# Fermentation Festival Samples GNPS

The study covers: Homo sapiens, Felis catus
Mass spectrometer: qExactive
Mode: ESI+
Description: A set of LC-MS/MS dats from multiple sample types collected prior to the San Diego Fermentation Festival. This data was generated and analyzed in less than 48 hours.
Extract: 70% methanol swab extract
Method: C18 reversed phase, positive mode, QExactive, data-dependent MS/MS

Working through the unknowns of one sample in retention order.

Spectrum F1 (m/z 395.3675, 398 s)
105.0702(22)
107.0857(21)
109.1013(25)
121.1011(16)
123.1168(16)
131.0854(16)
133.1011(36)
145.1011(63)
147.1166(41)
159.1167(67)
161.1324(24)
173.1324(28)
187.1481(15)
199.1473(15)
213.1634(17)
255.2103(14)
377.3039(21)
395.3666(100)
Low-mass fragments fit 173.1324 C13H17+, 161.1324 C12H17+, 159.1167 C12H15+, 147.1166 C11H15+, 145.1011 C11H13+, 133.1011 C10H13+, 131.0854 C10H11+, 123.1168 C9H15+, 121.1011 C9H13+, 109.1013 C8H13+, 107.0857 C8H11+, 105.0702 C8H9+.

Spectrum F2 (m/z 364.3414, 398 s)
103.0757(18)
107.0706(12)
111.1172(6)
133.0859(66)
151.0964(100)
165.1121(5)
Low-mass fragments fit 133.0859 C6H13O3+, 111.1172 C8H15+, 107.0706 C4H11O3+, 103.0757 C5H11O2+. Commonly read as 133.0859 (polyethylene glycol unit), though other structures fit.

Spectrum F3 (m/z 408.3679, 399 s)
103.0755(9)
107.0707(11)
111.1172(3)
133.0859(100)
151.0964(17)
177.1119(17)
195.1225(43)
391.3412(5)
Low-mass fragments fit 133.0859 C6H13O3+, 107.0707 C4H11O3+, 103.0755 C5H11O2+. Commonly read as 133.0859 (polyethylene glycol unit), though other structures fit.

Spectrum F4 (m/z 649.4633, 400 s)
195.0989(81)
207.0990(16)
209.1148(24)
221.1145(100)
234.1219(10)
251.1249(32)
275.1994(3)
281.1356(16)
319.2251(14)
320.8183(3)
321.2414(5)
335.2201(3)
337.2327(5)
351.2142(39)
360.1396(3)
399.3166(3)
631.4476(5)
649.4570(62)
Not annotated.

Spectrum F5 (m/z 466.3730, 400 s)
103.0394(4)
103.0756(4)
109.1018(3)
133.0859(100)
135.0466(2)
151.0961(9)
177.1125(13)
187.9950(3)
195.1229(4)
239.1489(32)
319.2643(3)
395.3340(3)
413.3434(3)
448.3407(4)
Low-mass fragments fit 133.0859 C6H13O3+. Commonly read as 133.0859 (polyethylene glycol unit), though other structures fit.

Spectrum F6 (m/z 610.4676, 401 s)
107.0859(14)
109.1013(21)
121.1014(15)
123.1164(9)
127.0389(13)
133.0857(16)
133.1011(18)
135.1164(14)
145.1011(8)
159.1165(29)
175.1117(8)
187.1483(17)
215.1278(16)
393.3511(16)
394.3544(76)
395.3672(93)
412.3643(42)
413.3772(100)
Low-mass fragments fit 159.1165 C12H15+, 145.1011 C11H13+, 135.1164 C10H15+, 133.1011 C10H13+, 133.0857 C6H13O3+, 127.0389 C6H7O3+, 123.1164 C9H15+, 121.1014 C9H13+, 109.1013 C8H13+, 107.0859 C8H11+. Commonly read as 133.0857 (polyethylene glycol unit), though other structures fit.

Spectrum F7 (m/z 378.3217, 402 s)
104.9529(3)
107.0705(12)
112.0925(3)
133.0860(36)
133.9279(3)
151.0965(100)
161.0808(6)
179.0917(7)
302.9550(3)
Low-mass fragments fit 133.0860 C6H13O3+, 107.0705 C4H11O3+. Commonly read as 133.0860 (polyethylene glycol unit), though other structures fit.

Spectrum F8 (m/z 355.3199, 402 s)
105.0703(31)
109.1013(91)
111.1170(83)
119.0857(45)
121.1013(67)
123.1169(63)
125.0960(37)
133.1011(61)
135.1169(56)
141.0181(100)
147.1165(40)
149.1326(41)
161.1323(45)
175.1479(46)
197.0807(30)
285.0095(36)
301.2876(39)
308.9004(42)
Low-mass fragments fit 149.1326 C11H17+, 147.1165 C11H15+, 135.1169 C10H15+, 133.1011 C10H13+, 125.0960 C8H13O+, 123.1169 C9H15+, 121.1013 C9H13+, 119.0857 C9H11+, 111.1170 C8H15+, 109.1013 C8H13+, 105.0703 C8H9+.

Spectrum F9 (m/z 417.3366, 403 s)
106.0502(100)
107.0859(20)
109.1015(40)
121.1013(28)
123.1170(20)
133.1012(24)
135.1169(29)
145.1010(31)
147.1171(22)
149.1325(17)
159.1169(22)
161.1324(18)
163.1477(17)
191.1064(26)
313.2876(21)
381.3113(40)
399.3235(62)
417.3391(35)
Low-mass fragments fit 163.1477 C12H19+, 161.1324 C12H17+, 159.1169 C12H15+, 149.1325 C11H17+, 147.1171 C11H15+, 145.1010 C11H13+, 135.1169 C10H15+, 133.1012 C10H13+, 123.1170 C9H15+, 121.1013 C9H13+, 109.1015 C8H13+, 107.0859 C8H11+, 106.0502 C3H8NO3+.

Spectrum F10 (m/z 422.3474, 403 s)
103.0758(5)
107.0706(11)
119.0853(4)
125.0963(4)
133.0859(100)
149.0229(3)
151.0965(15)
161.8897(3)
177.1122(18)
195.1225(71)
Low-mass fragments fit 133.0859 C6H13O3+, 107.0706 C4H11O3+. Commonly read as 133.0859 (polyethylene glycol unit), though other structures fit.

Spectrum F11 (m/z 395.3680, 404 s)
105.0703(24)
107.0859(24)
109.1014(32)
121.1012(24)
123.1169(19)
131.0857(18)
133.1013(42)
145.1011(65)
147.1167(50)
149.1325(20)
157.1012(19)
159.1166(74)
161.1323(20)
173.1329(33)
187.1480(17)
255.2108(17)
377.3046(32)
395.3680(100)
Low-mass fragments fit 173.1329 C13H17+, 161.1323 C12H17+, 159.1166 C12H15+, 157.1012 C12H13+, 149.1325 C11H17+, 147.1167 C11H15+, 145.1011 C11H13+, 133.1013 C10H13+, 131.0857 C10H11+, 123.1169 C9H15+, 121.1012 C9H13+, 109.1014 C8H13+, 107.0859 C8H11+, 105.0703 C8H9+.

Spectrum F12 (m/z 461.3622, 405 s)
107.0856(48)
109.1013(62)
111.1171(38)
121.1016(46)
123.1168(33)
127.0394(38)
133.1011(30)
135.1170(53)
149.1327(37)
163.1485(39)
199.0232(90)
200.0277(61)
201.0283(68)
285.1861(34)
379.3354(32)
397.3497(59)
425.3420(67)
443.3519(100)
Low-mass fragments fit 163.1485 C12H19+, 149.1327 C11H17+, 135.1170 C10H15+, 133.1011 C10H13+, 127.0394 C6H7O3+, 123.1168 C9H15+, 121.1016 C9H13+, 111.1171 C8H15+, 109.1013 C8H13+, 107.0856 C8H11+.

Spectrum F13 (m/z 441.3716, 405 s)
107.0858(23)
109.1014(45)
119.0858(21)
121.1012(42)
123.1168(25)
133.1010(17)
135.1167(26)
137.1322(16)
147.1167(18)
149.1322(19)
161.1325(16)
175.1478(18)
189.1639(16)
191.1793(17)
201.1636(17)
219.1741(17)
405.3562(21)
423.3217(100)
Low-mass fragments fit 161.1325 C12H17+, 149.1322 C11H17+, 147.1167 C11H15+, 137.1322 C10H17+, 135.1167 C10H15+, 133.1010 C10H13+, 123.1168 C9H15+, 121.1012 C9H13+, 119.0858 C9H11+, 109.1014 C8H13+, 107.0858 C8H11+.

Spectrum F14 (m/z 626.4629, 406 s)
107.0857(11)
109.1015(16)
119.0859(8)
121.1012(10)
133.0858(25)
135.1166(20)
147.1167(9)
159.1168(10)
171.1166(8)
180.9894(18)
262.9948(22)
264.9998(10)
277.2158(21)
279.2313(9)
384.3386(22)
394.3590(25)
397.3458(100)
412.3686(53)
Low-mass fragments fit 171.1166 C13H15+, 159.1168 C12H15+, 147.1167 C11H15+, 135.1166 C10H15+, 133.0858 C6H13O3+, 121.1012 C9H13+, 119.0859 C9H11+, 109.1015 C8H13+, 107.0857 C8H11+. Commonly read as 133.0858 (polyethylene glycol unit), though other structures fit.

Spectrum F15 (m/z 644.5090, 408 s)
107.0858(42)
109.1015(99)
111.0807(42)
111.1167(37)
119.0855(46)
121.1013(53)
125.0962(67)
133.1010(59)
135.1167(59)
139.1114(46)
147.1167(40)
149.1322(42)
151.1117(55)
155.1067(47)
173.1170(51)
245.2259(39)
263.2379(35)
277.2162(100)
Low-mass fragments fit 155.1067 C9H15O2+, 151.1117 C10H15O+, 149.1322 C11H17+, 147.1167 C11H15+, 135.1167 C10H15+, 133.1010 C10H13+, 125.0962 C8H13O+, 121.1013 C9H13+, 119.0855 C9H11+, 111.1167 C8H15+, 111.0807 C7H11O+, 109.1015 C8H13+, 107.0858 C8H11+.

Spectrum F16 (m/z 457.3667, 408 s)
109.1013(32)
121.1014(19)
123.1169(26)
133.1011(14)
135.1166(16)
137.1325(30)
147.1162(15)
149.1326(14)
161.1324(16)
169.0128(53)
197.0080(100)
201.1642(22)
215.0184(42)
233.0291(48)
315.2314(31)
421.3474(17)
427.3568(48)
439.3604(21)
Low-mass fragments fit 161.1324 C12H17+, 149.1326 C11H17+, 147.1162 C11H15+, 137.1325 C10H17+, 135.1166 C10H15+, 133.1011 C10H13+, 123.1169 C9H15+, 121.1014 C9H13+, 109.1013 C8H13+.

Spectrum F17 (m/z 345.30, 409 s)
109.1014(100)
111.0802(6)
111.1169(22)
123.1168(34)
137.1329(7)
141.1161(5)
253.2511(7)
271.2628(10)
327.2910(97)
Low-mass fragments fit 137.1329 C10H17+, 123.1168 C9H15+, 111.1169 C8H15+, 111.0802 C7H11O+, 109.1014 C8H13+.

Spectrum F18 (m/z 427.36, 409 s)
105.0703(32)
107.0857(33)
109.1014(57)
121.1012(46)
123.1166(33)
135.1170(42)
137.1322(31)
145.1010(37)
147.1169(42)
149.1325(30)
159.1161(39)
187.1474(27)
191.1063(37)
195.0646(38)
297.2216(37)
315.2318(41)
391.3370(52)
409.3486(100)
Low-mass fragments fit 159.1161 C12H15+, 149.1325 C11H17+, 147.1169 C11H15+, 145.1010 C11H13+, 137.1322 C10H17+, 135.1170 C10H15+, 123.1166 C9H15+, 121.1012 C9H13+, 109.1014 C8H13+, 107.0857 C8H11+, 105.0703 C8H9+.

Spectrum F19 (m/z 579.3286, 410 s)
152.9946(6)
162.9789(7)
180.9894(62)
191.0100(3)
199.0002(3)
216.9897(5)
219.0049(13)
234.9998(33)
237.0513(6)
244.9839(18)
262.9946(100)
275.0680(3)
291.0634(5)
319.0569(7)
Not annotated.

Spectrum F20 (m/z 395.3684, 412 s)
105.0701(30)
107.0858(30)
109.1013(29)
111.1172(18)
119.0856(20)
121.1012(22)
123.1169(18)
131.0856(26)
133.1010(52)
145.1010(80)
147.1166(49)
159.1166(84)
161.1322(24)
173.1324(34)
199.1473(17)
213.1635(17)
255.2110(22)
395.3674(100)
Low-mass fragments fit 173.1324 C13H17+, 161.1322 C12H17+, 159.1166 C12H15+, 147.1166 C11H15+, 145.1010 C11H13+, 133.1010 C10H13+, 131.0856 C10H11+, 123.1169 C9H15+, 121.1012 C9H13+, 119.0856 C9H11+, 111.1172 C8H15+, 109.1013 C8H13+, 107.0858 C8H11+, 105.0701 C8H9+.

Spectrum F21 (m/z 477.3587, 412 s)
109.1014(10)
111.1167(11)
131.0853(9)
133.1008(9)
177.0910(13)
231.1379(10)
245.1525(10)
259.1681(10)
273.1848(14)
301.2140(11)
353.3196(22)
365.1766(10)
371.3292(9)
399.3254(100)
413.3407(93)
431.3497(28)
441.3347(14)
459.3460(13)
Low-mass fragments fit 133.1008 C10H13+, 131.0853 C10H11+, 111.1167 C8H15+, 109.1014 C8H13+.

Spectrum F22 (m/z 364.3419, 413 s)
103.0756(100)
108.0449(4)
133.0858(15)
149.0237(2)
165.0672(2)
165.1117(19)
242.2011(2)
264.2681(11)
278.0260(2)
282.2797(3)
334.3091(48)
Low-mass fragments fit 133.0858 C6H13O3+, 103.0756 C5H11O2+.

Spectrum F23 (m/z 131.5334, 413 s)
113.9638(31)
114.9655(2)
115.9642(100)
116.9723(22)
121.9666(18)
Reads as inorganic or metal-containing ion.

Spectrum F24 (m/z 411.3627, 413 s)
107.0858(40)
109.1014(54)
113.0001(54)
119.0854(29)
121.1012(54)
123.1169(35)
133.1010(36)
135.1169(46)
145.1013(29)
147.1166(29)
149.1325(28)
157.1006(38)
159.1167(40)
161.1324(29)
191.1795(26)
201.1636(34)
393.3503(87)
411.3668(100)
Low-mass fragments fit 161.1324 C12H17+, 159.1167 C12H15+, 157.1006 C12H13+, 149.1325 C11H17+, 147.1166 C11H15+, 145.1013 C11H13+, 135.1169 C10H15+, 133.1010 C10H13+, 123.1169 C9H15+, 121.1012 C9H13+, 119.0854 C9H11+, 109.1014 C8H13+, 107.0858 C8H11+.

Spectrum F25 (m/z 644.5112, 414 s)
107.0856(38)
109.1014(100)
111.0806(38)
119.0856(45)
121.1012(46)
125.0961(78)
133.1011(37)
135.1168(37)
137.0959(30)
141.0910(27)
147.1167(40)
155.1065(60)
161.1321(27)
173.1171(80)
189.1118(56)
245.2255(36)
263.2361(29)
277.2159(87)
Low-mass fragments fit 173.1171 C9H17O3+, 161.1321 C12H17+, 155.1065 C9H15O2+, 147.1167 C11H15+, 141.0910 C8H13O2+, 137.0959 C9H13O+, 135.1168 C10H15+, 133.1011 C10H13+, 125.0961 C8H13O+, 121.1012 C9H13+, 119.0856 C9H11+, 111.0806 C7H11O+, 109.1014 C8H13+, 107.0856 C8H11+.
